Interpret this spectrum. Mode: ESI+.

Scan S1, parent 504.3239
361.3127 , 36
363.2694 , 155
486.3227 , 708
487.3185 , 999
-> Ion formula probably C29H47NO4P+. A better scan would help confirm this. It comes off at 15.3 min.

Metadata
Source: Homo sapiens
Acquired on: LTQ Orbitrap Velos
Preparation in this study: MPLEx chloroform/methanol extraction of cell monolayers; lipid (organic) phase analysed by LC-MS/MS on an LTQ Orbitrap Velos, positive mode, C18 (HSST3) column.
Material: cultured lung cells, lipid extract
Time: 36 h
Treatment: mock infection
Extract: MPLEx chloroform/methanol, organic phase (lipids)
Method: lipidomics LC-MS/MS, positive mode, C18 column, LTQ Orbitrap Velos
Strain: Calu-3
Title: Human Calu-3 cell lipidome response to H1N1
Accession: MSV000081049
